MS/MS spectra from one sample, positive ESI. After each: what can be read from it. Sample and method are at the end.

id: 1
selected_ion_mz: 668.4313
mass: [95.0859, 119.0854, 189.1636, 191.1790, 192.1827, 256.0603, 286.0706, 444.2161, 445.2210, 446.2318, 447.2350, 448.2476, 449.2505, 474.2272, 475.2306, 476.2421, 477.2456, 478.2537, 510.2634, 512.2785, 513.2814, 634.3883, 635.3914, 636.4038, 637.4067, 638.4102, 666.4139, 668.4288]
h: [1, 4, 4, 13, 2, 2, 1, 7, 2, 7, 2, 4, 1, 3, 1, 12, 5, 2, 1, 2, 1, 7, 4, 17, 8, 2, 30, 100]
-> C43H58NO5+; most likely C43H57NO5 as [M+H]+. No structure assigned. Eluted at 1499 s.
Peaks:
m/z 119.0854 C9H11+
m/z 189.1636 C14H21+
m/z 191.1790 C14H23+
m/z 256.0603 C14H10NO4+
m/z 286.0706 C15H12NO5+
m/z 444.2161 C28H30NO4+
m/z 446.2318 C28H32NO4+
m/z 448.2476 C28H34NO4+
m/z 474.2272 C29H32NO5+
m/z 476.2421 C29H34NO5+
m/z 478.2537 C29H36NO5+
m/z 512.2785 C33H38NO4+
m/z 634.3883 C42H52NO4+ loss of CH6O
m/z 636.4038 C42H54NO4+ loss of CH4O
m/z 668.4288 C43H58NO5+ precursor

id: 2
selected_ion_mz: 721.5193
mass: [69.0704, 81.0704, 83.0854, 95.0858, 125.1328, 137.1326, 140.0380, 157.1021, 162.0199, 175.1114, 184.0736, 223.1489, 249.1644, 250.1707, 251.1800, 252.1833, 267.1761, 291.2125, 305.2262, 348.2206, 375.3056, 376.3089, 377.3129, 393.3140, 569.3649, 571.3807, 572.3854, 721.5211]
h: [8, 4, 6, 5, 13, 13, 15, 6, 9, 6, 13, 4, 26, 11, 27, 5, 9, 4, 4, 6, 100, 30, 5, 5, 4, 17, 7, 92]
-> Fragments with one fitting formula: 125.1328 C9H17+, 83.0854 C6H11+, 69.0704 C5H9+. Eluted at 1294 s.

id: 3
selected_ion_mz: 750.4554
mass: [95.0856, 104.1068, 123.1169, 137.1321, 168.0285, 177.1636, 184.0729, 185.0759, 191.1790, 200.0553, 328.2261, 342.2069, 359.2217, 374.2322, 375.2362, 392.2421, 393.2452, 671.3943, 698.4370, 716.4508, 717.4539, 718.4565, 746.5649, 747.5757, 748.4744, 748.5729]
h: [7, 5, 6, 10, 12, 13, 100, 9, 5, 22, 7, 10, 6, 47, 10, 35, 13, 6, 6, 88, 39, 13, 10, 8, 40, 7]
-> Fragments with one fitting formula: 123.1169 C9H15+, 104.1068 C5H14NO+, 95.0856 C7H11+. Eluted at 1048 s.

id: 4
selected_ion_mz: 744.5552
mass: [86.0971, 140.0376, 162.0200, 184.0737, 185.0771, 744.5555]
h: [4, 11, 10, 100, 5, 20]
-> Best ion formula, uncertain: C41H79NO8P+. Likely class: Glycerophospholipids. Eluted at 1296 s.

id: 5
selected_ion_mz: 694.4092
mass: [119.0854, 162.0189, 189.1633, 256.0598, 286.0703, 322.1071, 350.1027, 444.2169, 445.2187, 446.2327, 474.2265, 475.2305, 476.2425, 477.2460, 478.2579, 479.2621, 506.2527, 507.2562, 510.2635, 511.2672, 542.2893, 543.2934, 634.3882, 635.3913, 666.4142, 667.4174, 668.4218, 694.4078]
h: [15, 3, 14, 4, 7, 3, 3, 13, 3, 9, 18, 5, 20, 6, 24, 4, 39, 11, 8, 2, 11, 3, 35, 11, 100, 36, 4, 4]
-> Precursor loses CO to 666.4142, C2H4O2 to 634.3882. Fragments with one fitting formula: 119.0854 C9H11+. Eluted at 1500 s.

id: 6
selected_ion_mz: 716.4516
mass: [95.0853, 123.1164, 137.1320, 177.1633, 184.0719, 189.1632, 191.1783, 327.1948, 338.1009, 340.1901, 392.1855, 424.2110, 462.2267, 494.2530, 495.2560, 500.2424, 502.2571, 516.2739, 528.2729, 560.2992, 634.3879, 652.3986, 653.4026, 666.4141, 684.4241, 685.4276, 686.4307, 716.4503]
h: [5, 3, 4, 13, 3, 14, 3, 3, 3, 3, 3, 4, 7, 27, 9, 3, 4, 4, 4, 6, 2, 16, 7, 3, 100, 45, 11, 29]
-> Precursor loses CH4O to 684.4241. Fragments with one fitting formula: 95.0853 C7H11+. Eluted at 1053 s.

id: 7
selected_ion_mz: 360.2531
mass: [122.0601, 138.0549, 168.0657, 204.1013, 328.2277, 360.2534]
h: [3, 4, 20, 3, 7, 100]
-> C22H34NO3+; most likely C22H33NO3 as [M+H]+. No structure assigned. Eluted at 1453 s.
Peaks:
m/z 122.0601 C7H8NO+
m/z 138.0549 C7H8NO2+
m/z 168.0657 C8H10NO3+
m/z 204.1013 C12H14NO2+
m/z 328.2277 C21H30NO2+ loss of CH4O
m/z 360.2534 C22H34NO3+ precursor

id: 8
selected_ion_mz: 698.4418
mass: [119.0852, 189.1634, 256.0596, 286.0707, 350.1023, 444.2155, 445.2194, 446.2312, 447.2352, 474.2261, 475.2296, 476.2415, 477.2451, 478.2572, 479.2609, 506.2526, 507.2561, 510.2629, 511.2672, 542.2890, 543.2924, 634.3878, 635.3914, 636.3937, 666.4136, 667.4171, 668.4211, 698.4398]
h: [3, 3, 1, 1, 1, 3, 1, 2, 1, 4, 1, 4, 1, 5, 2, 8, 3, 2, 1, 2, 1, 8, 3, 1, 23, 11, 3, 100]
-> Precursor loses CH4O to 666.4136. Fragments with one fitting formula: 119.0852 C9H11+. Tentative formulas, best first: C37H65NO9P+ 0.12. Eluted at 1494 s.

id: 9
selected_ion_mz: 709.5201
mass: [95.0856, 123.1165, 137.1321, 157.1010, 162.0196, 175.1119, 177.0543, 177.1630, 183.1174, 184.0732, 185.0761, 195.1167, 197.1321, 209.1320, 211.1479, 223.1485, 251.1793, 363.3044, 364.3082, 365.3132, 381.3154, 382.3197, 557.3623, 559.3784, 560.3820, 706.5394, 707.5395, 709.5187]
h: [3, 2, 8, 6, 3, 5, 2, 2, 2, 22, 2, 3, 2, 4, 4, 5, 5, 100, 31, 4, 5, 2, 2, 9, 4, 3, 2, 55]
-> Fragments with one fitting formula: 157.1010 C12H13+. Eluted at 1487 s.

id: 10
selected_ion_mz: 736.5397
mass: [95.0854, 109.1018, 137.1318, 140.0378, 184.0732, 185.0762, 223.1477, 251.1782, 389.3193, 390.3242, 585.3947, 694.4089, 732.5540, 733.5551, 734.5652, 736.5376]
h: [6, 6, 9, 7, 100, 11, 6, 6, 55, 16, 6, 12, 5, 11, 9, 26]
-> Fragments with one fitting formula: 109.1018 C8H13+, 95.0854 C7H11+. Eluted at 1500 s.

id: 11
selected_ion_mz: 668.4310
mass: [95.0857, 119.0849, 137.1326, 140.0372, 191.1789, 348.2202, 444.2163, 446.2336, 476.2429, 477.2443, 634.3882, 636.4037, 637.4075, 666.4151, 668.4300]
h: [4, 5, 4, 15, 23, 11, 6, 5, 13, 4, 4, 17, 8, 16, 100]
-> C43H58NO5+; most likely C43H57NO5 as [M+H]+. No structure assigned. Eluted at 1475 s.
Peaks:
m/z 95.0857 C7H11+
m/z 119.0849 C9H11+
m/z 191.1789 C14H23+
m/z 444.2163 C28H30NO4+
m/z 446.2336 C28H32NO4+
m/z 476.2429 C29H34NO5+
m/z 634.3882 C42H52NO4+ loss of CH6O
m/z 636.4037 C42H54NO4+ loss of CH4O
m/z 668.4300 C43H58NO5+ precursor

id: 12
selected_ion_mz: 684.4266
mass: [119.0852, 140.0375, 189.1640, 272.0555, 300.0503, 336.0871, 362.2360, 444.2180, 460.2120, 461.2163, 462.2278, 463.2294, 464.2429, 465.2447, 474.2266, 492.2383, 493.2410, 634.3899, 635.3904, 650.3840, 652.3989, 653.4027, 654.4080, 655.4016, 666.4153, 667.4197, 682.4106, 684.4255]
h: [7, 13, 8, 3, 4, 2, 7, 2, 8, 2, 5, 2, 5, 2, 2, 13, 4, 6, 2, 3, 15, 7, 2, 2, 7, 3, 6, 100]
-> Precursor loses H2O to 666.4153, CH4O to 652.3989. Fragments with one fitting formula: 119.0852 C9H11+. Eluted at 1495 s.

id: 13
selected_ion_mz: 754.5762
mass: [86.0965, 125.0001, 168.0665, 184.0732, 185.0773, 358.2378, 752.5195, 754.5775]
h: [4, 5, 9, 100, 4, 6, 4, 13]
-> Best ion formula, uncertain: C43H81NO7P+. A better scan would help confirm this. Eluted at 1498 s.
Peaks:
m/z 125.0001 C2H6O4P+
m/z 184.0732 C5H15NO4P+
m/z 358.2378 C22H32NO3+
m/z 754.5775 C43H81NO7P+ precursor

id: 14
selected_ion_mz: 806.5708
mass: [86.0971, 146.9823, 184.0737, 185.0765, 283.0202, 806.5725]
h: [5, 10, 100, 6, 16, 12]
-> Probably PC 38:6, C46H80NO8P, as [M+H]+. Eluted at 1303 s.
Peaks:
m/z 86.0971 C5H12N+
m/z 806.5725 C46H81NO8P+ precursor

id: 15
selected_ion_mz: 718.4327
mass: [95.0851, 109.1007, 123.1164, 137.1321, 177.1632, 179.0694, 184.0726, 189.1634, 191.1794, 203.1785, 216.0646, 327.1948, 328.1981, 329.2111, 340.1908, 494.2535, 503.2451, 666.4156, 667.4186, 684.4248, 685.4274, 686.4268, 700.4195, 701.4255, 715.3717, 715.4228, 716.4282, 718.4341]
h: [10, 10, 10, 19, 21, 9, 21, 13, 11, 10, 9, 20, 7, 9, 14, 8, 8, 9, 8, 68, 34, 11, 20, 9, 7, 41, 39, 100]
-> Precursor loses H2O to 700.4195. Fragments with one fitting formula: 123.1164 C9H15+, 109.1007 C8H13+, 95.0851 C7H11+. Eluted at 1047 s.

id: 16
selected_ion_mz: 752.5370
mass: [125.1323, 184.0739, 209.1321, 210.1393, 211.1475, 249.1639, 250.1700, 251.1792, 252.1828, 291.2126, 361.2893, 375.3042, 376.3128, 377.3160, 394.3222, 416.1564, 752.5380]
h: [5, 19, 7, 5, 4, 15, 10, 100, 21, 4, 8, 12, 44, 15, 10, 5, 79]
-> Tentative formulas, best first: C39H79NO10P+ 0.15. Eluted at 1313 s.

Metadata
Organism: Ircinia (sponge)
Preparation in this study: Freeze-dried sponge tissue extracted in dichloromethane-methanol 1:1, resuspended in methanol; C18 reversed-phase UPLC, Bruker ImpactII Qq-TOF, positive ESI, data-dependent MS/MS.
Method: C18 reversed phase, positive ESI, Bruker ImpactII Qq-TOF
Material: frozen sponge tissue
Setting: Solomon Islands
Extract: dichloromethane-methanol (1:1)
Project: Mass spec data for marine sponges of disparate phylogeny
